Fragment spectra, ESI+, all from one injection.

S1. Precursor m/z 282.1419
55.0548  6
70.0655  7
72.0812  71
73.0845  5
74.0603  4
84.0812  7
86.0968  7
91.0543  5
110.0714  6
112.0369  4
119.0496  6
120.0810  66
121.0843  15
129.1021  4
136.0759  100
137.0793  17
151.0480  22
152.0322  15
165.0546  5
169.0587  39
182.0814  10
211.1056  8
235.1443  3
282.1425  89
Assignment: Likely formula C11H21N3O4 ([M+Na]+, ion C11H21N3NaO4+). Class: Carboxylic acids and derivatives. Another ion of the same compound would help confirm this. RT 0.5 min.
Peak formulas, by exact mass: 55.0548 C4H7+ | 70.0655 C4H8N+ | 72.0812 C4H10N+ | 74.0603 C3H8NO+ | 84.0812 C5H10N+ | 86.0968 C5H12N+ | 91.0543 C7H7+ | 110.0714 C5H8N3+ | 119.0496 C8H7O+ | 120.0810 C8H10N+ | 129.1021 C6H13N2O+ | 136.0759 C8H10NO+ | 151.0480 C5H8N2NaO2+ | 152.0322 C5H7NNaO3+ | 165.0546 C9H9O3+ | 169.0587 C5H10N2NaO3+ | 182.0814 C9H12NO3+ | 211.1056 C8H16N2NaO3+ loss of C3H5NO | 282.1425 C11H21N3NaO4+ precursor

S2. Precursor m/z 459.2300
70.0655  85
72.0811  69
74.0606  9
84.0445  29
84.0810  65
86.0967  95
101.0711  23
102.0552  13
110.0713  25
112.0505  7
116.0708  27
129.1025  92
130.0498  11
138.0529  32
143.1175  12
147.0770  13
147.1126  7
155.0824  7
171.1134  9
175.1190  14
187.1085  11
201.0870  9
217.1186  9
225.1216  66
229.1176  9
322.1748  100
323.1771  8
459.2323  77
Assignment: Likely formula C20H32N6O5 ([M+Na]+, ion C20H32N6NaO5+). Class: Polypeptides. RT 0.5 min.
Chance of each structure for C20H32N6O5 [M+Na]+: CCC(C)C(N)C(=O)NC(C)C(=O)N1CCCC1C(=O)NC(Cc1cnc[nH]1)C(=O)O (in silico) 0.05 | CCC(C)C(NC(=O)C(C)N)C(=O)N1CCCC1C(=O)NC(Cc1cnc[nH]1)C(=O)O (in silico) 0.05 | CC(C)CC(NC(=O)C(C)N)C(=O)N1CCCC1C(=O)NC(Cc1cnc[nH]1)C(=O)O (in silico) 0.04 | something else 0.86
Peak formulas, by exact mass: 70.0655 C4H8N+ | 72.0811 C4H10N+ | 74.0606 C3H8NO+ | 84.0445 C4H6NO+ | 84.0810 C5H10N+ | 86.0967 C5H12N+ | 101.0711 C4H9N2O+ | 102.0552 C4H8NO2+ | 110.0713 C5H8N3+ | 112.0505 C4H6N3O+ | 116.0708 C5H10NO2+ | 129.1025 C6H13N2O+ | 130.0498 C5H8NO3+ | 138.0529 C5H9NNaO2+ | 143.1175 C7H15N2O+ | 147.0770 C5H11N2O3+ | 147.1126 C6H15N2O2+ | 171.1134 C8H15N2O2+ | 175.1190 C6H15N4O2+ | 187.1085 C8H15N2O3+ | 217.1186 C9H17N2O4+ | 225.1216 C9H18N2NaO3+ | 322.1748 C14H25N3NaO4+ | 459.2323 C20H32N6NaO5+ precursor

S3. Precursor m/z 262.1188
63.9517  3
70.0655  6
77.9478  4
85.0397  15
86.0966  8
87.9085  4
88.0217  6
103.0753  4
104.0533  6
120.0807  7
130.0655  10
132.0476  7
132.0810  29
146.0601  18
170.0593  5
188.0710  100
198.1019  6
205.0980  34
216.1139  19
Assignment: Tentatively Glycyl-tryptophan, NCC(=O)NC(Cc1c[nH]c2ccccc12)C(=O)O or a related isomer (C13H15N3O3, [M+H]+). Class: Carboxylic acids and derivatives. RT 1.5 min.
Chance of each structure for C13H15N3O3 [M+H]+: Glycyl-tryptophan, NCC(=O)NC(Cc1c[nH]c2ccccc12)C(=O)O 0.65 | something else 0.35
Peak formulas, by exact mass: 70.0655 C4H8N+ | 85.0397 C3H5N2O+ | 86.0966 C5H12N+ | 103.0753 C5H11O2+ | 120.0807 C8H10N+ | 130.0655 C9H8N+ | 132.0810 C9H10N+ | 146.0601 C9H8NO+ | 170.0593 C11H8NO+ loss of C2H8N2O2 | 188.0710 C11H10NO2+ loss of C2H6N2O | 198.1019 C12H12N3+ loss of CH2O2 + H2O | 205.0980 C11H13N2O2+ loss of C2H3NO | 216.1139 C12H14N3O+ loss of CH2O2

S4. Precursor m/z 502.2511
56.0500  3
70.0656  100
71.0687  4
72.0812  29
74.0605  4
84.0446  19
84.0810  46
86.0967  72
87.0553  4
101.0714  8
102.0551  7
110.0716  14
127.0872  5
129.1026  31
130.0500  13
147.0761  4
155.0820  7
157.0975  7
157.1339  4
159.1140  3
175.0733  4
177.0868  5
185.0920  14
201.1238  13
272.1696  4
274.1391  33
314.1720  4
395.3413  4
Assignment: Likely formula C21H35N5O9 ([M+H]+, ion C21H36N5O9+). A better scan would help confirm this. RT 2.1 min.
Peak formulas, by exact mass: 70.0656 C4H8N+ | 72.0812 C4H10N+ | 74.0605 C3H8NO+ | 84.0446 C4H6NO+ | 84.0810 C5H10N+ | 86.0967 C5H12N+ | 87.0553 C3H7N2O+ | 101.0714 C4H9N2O+ | 102.0551 C4H8NO2+ | 110.0716 C5H8N3+ | 127.0872 C6H11N2O+ | 129.1026 C6H13N2O+ | 130.0500 C5H8NO3+ | 155.0820 C7H11N2O2+ | 157.0975 C7H13N2O2+ | 177.0868 C6H13N2O4+ | 185.0920 C8H13N2O3+ | 201.1238 C9H17N2O3+ | 274.1391 C11H20N3O5+

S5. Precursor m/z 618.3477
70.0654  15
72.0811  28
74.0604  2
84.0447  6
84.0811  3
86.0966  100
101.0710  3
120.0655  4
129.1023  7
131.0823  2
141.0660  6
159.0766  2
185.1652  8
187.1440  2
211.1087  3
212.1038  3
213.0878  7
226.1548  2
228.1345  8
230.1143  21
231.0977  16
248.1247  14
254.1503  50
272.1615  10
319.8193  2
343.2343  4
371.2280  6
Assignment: Tentative composition C26H48N7O10+. RT 2.3 min.
Chance of each structure for C26H47N7O10 [M+H]+: CC(C)CC(NC(=O)C(NC(=O)CN)C(C)O)C(=O)NC(C(=O)NC(CCC(N)=O)C(=O)NC(C(=O)O)C(C)O)C(C)C (in silico) 0.12 | something else 0.88
Peak formulas, by exact mass: 70.0654 C4H8N+ | 72.0811 C4H10N+ | 84.0447 C4H6NO+ | 86.0966 C5H12N+ | 129.1023 C6H13N2O+ | 141.0660 C6H9N2O2+ | 185.1652 C10H21N2O+ | 228.1345 C10H18N3O3+ | 231.0977 C9H15N2O5+ | 254.1503 C12H20N3O3+

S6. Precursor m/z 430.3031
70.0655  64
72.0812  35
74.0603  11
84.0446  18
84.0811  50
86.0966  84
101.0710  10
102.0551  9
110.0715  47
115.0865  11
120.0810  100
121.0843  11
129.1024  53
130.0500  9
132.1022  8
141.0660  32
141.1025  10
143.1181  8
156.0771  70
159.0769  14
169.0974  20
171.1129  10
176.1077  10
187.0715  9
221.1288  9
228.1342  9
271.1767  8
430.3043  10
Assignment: Likely formula C20H39N5O5 ([M+H]+, ion C20H40N5O5+). A better scan would help confirm this. RT 2.4 min.
Peak formulas, by exact mass: 70.0655 C4H8N+ | 72.0812 C4H10N+ | 74.0603 C3H8NO+ | 84.0446 C4H6NO+ | 84.0811 C5H10N+ | 86.0966 C5H12N+ | 101.0710 C4H9N2O+ | 102.0551 C4H8NO2+ | 110.0715 C5H8N3+ | 115.0865 C5H11N2O+ | 120.0810 C8H10N+ | 129.1024 C6H13N2O+ | 130.0500 C5H8NO3+ | 132.1022 C6H14NO2+ | 141.0660 C6H9N2O2+ | 141.1025 C7H13N2O+ | 143.1181 C7H15N2O+ | 156.0771 C6H10N3O2+ | 159.0769 C6H11N2O3+ | 169.0974 C8H13N2O2+ | 171.1129 C8H15N2O2+ | 176.1077 C11H14NO+ | 187.0715 C7H11N2O4+ | 221.1288 C12H17N2O2+ | 228.1342 C10H18N3O3+ | 271.1767 C12H23N4O3+ | 430.3043 C20H40N5O5+ precursor

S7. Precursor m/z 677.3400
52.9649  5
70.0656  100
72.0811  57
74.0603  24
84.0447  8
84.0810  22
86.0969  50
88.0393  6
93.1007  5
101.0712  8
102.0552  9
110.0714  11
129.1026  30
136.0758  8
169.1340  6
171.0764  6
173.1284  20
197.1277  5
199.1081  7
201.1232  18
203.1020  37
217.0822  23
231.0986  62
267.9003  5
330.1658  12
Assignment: Fragments with one fitting formula: 171.0764 C7H11N2O3+, 169.1340 C9H17N2O+, 136.0758 C8H10NO+, 129.1026 C6H13N2O+, 110.0714 C5H8N3+, 102.0552 C4H8NO2+, 101.0712 C4H9N2O+, 88.0393 C3H6NO2+, 86.0969 C5H12N+, 84.0810 C5H10N+, 84.0447 C4H6NO+, 74.0603 C3H8NO+, 72.0811 C4H10N+, 70.0656 C4H8N+. Commonly read as 86.0969 (leucine or isoleucine immonium), 84.0810 (lysine or pipecolate immonium), 70.0656 (proline immonium), though other structures fit. No confident formula. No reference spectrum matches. RT 2.6 min.

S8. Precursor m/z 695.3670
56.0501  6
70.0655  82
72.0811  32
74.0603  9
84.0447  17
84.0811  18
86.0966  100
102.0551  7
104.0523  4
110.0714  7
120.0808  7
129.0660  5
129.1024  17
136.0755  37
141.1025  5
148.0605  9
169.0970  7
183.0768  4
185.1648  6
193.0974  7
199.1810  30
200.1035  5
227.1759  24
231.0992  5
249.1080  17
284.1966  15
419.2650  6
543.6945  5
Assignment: Fragments with one fitting formula: 129.1024 C6H13N2O+, 129.0660 C5H9N2O2+, 120.0808 C8H10N+, 110.0714 C5H8N3+, 102.0551 C4H8NO2+, 86.0966 C5H12N+, 84.0811 C5H10N+, 84.0447 C4H6NO+, 74.0603 C3H8NO+, 72.0811 C4H10N+, 70.0655 C4H8N+, 56.0501 C3H6N+. Commonly read as 86.0966 (leucine or isoleucine immonium), 84.0811 (lysine or pipecolate immonium), 84.0447 (glutamate or glutamine fragment), though other structures fit. No confident formula. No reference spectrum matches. RT 2.8 min.

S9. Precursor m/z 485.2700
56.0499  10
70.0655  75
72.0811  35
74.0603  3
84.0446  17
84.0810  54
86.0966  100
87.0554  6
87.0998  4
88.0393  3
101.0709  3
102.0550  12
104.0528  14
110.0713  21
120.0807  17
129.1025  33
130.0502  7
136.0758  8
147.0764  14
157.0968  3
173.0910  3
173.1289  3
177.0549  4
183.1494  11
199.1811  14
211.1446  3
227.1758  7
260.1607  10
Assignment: Tentative composition C21H37N6O7+. The call may need more than this one scan. RT 2.9 min.
Chance of each structure for C21H36N6O7 [M+H]+: CCC(C)C(NC(=O)C1CCCN1C(=O)C(CCC(N)=O)NC(=O)C(N)CCC(N)=O)C(=O)O (in silico) 0.07 | CC(C)CC(NC(=O)C1CCCN1C(=O)C(CCC(N)=O)NC(=O)C(N)CCC(N)=O)C(=O)O (in silico) 0.04 | something else 0.89
Peak formulas, by exact mass: 56.0499 C3H6N+ | 70.0655 C4H8N+ | 72.0811 C4H10N+ | 84.0446 C4H6NO+ | 84.0810 C5H10N+ | 86.0966 C5H12N+ | 87.0554 C3H7N2O+ | 102.0550 C4H8NO2+ | 110.0713 C5H8N3+ | 120.0807 C8H10N+ | 129.1025 C6H13N2O+ | 130.0502 C5H8NO3+ | 136.0758 C8H10NO+ | 147.0764 C5H11N2O3+ | 177.0549 C10H9O3+ | 183.1494 C10H19N2O+ | 199.1811 C11H23N2O+ | 227.1758 C12H23N2O2+ | 260.1607 C11H22N3O4+

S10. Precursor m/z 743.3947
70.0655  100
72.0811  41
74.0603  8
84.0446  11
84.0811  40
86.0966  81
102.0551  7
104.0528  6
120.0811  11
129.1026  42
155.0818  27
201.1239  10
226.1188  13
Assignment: Tentative composition C32H55N8O12+. A better scan would help confirm this. RT 2.9 min.
Peak formulas, by exact mass: 70.0655 C4H8N+ | 72.0811 C4H10N+ | 74.0603 C3H8NO+ | 84.0446 C4H6NO+ | 84.0811 C5H10N+ | 86.0966 C5H12N+ | 102.0551 C4H8NO2+ | 120.0811 C8H10N+ | 129.1026 C6H13N2O+ | 155.0818 C7H11N2O2+ | 201.1239 C9H17N2O3+ | 226.1188 C10H16N3O3+

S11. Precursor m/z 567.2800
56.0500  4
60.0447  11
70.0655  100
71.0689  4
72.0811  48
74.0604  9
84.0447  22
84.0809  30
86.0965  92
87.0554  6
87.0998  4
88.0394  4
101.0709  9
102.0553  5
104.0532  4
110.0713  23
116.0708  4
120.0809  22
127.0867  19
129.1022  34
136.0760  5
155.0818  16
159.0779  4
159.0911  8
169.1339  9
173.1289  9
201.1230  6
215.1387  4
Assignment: Tentative composition C28H40N4NaO7+. Another ion of the same compound would help confirm this. RT 3.1 min.
Peak formulas, by exact mass: 60.0447 C2H6NO+ | 70.0655 C4H8N+ | 72.0811 C4H10N+ | 74.0604 C3H8NO+ | 84.0447 C4H6NO+ | 84.0809 C5H10N+ | 86.0965 C5H12N+ | 87.0554 C3H7N2O+ | 88.0394 C3H6NO2+ | 101.0709 C4H9N2O+ | 102.0553 C4H8NO2+ | 110.0713 C5H8N3+ | 116.0708 C5H10NO2+ | 120.0809 C8H10N+ | 127.0867 C6H11N2O+ | 129.1022 C6H13N2O+ | 136.0760 C8H10NO+ | 155.0818 C7H11N2O2+ | 159.0911 C10H11N2+ | 169.1339 C9H17N2O+ | 173.1289 C8H17N2O2+ | 201.1230 C9H17N2O3+ | 215.1387 C10H19N2O3+

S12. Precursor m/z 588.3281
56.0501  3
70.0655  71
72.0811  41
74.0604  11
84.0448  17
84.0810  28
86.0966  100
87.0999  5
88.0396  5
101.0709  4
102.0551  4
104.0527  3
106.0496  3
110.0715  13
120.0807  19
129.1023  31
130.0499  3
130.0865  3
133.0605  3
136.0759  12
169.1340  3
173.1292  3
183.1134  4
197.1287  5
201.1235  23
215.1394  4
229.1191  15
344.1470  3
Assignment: Fragments with one fitting formula: 136.0759 C8H10NO+, 129.1023 C6H13N2O+, 120.0807 C8H10N+, 110.0715 C5H8N3+, 86.0966 C5H12N+, 84.0810 C5H10N+, 84.0448 C4H6NO+, 74.0604 C3H8NO+, 72.0811 C4H10N+, 70.0655 C4H8N+. Commonly read as 120.0807 (phenylalanine immonium), 86.0966 (leucine or isoleucine immonium), 84.0810 (lysine or pipecolate immonium), though other structures fit. Tentative formulas, best first: C31H46N3O8+, score 0.36. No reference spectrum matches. RT 3.2 min.

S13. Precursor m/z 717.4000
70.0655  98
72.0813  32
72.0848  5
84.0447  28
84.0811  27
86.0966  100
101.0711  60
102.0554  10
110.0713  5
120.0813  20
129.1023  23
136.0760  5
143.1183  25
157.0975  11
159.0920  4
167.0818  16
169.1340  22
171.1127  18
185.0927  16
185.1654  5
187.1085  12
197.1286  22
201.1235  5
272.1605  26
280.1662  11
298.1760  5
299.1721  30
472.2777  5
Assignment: Fragments with one fitting formula: 169.1340 C9H17N2O+, 167.0818 C8H11N2O2+, 157.0975 C7H13N2O2+, 143.1183 C7H15N2O+, 129.1023 C6H13N2O+, 120.0813 C8H10N+, 110.0713 C5H8N3+, 102.0554 C4H8NO2+, 101.0711 C4H9N2O+, 86.0966 C5H12N+, 84.0811 C5H10N+, 84.0447 C4H6NO+, 72.0813 C4H10N+, 70.0655 C4H8N+. Commonly read as 120.0813 (phenylalanine immonium), 86.0966 (leucine or isoleucine immonium), 84.0811 (lysine or pipecolate immonium), though other structures fit. No confident formula. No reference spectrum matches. RT 3.3 min.

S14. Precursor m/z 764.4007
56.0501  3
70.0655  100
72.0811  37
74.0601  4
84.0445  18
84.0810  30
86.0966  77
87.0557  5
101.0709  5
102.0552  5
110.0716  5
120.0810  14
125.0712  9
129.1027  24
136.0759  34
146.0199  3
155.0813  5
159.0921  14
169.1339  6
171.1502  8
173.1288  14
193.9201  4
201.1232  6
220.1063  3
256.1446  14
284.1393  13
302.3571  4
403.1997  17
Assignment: Fragments with one fitting formula: 173.1288 C8H17N2O2+, 169.1339 C9H17N2O+, 159.0921 C10H11N2+, 136.0759 C8H10NO+, 129.1027 C6H13N2O+, 125.0712 C6H9N2O+, 120.0810 C8H10N+, 110.0716 C5H8N3+, 102.0552 C4H8NO2+, 101.0709 C4H9N2O+, 87.0557 C3H7N2O+, 86.0966 C5H12N+, 84.0810 C5H10N+, 84.0445 C4H6NO+, 72.0811 C4H10N+, 70.0655 C4H8N+. Commonly read as 136.0759 (tyrosine immonium), 86.0966 (leucine or isoleucine immonium), 84.0810 (lysine or pipecolate immonium), though other structures fit. No confident formula. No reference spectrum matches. RT 3.3 min.

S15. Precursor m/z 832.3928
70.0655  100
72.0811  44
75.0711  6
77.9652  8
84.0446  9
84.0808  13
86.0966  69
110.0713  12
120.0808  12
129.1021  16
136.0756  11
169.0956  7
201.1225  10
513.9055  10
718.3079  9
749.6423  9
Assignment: Fragments with one fitting formula: 120.0808 C8H10N+, 110.0713 C5H8N3+, 86.0966 C5H12N+, 84.0808 C5H10N+, 84.0446 C4H6NO+, 72.0811 C4H10N+, 70.0655 C4H8N+. Commonly read as 86.0966 (leucine or isoleucine immonium), 70.0655 (proline immonium), though other structures fit. No confident formula. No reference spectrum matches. RT 3.4 min.

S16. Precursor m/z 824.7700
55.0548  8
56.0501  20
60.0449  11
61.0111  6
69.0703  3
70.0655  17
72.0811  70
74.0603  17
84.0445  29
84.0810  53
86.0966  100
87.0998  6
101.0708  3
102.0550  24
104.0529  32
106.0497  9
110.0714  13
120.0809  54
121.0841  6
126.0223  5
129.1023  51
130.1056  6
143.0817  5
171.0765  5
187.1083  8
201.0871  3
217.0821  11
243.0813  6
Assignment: Fragments with one fitting formula: 171.0765 C7H11N2O3+, 129.1023 C6H13N2O+, 120.0809 C8H10N+, 110.0714 C5H8N3+, 106.0497 C3H8NO3+, 102.0550 C4H8NO2+, 86.0966 C5H12N+, 84.0810 C5H10N+, 84.0445 C4H6NO+, 74.0603 C3H8NO+, 72.0811 C4H10N+, 70.0655 C4H8N+, 60.0449 C2H6NO+, 56.0501 C3H6N+, 55.0548 C4H7+. Commonly read as 120.0809 (phenylalanine immonium), 86.0966 (leucine or isoleucine immonium), 84.0810 (lysine or pipecolate immonium), though other structures fit. No confident formula. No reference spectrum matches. RT 4.2 min.

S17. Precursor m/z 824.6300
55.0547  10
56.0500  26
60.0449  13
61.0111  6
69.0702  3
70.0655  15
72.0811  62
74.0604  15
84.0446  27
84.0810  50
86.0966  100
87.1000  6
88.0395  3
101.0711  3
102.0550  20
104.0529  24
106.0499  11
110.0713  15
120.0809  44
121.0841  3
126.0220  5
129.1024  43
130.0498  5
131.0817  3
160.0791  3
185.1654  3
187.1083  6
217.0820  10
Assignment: Fragments with one fitting formula: 129.1024 C6H13N2O+, 120.0809 C8H10N+, 110.0713 C5H8N3+, 106.0499 C3H8NO3+, 102.0550 C4H8NO2+, 86.0966 C5H12N+, 84.0810 C5H10N+, 84.0446 C4H6NO+, 74.0604 C3H8NO+, 72.0811 C4H10N+, 70.0655 C4H8N+, 60.0449 C2H6NO+, 56.0500 C3H6N+, 55.0547 C4H7+. Commonly read as 120.0809 (phenylalanine immonium), 110.0713 (histidine immonium), 86.0966 (leucine or isoleucine immonium), though other structures fit. No confident formula. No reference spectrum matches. RT 4.3 min.

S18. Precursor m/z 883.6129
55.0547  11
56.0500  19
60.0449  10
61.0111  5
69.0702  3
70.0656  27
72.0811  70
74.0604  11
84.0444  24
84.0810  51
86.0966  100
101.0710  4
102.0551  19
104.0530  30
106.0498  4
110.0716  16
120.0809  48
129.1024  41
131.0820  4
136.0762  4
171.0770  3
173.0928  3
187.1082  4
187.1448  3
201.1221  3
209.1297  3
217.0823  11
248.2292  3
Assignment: Fragments with one fitting formula: 129.1024 C6H13N2O+, 120.0809 C8H10N+, 110.0716 C5H8N3+, 102.0551 C4H8NO2+, 86.0966 C5H12N+, 84.0810 C5H10N+, 84.0444 C4H6NO+, 74.0604 C3H8NO+, 72.0811 C4H10N+, 70.0656 C4H8N+, 60.0449 C2H6NO+, 56.0500 C3H6N+, 55.0547 C4H7+. Commonly read as 120.0809 (phenylalanine immonium), 110.0716 (histidine immonium), 86.0966 (leucine or isoleucine immonium), though other structures fit. No confident formula. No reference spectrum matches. RT 4.3 min.

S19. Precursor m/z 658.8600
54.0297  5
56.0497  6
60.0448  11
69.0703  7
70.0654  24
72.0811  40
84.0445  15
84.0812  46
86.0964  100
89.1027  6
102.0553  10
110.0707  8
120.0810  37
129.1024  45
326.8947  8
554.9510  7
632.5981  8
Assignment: Fragments with one fitting formula: 129.1024 C6H13N2O+, 120.0810 C8H10N+, 110.0707 C5H8N3+, 102.0553 C4H8NO2+, 86.0964 C5H12N+, 84.0812 C5H10N+, 84.0445 C4H6NO+, 72.0811 C4H10N+, 70.0654 C4H8N+, 69.0703 C5H9+, 60.0448 C2H6NO+, 56.0497 C3H6N+. Commonly read as 120.0810 (phenylalanine immonium), 86.0964 (leucine or isoleucine immonium), 84.0812 (lysine or pipecolate immonium), though other structures fit. No confident formula. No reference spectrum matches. RT 4.4 min.

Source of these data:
Source: Mus musculus
Instrument: Q Exactive
Sample: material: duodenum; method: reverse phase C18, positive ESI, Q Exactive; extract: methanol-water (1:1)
Project: ABX 3D Mouse Plates 1-16
MassIVE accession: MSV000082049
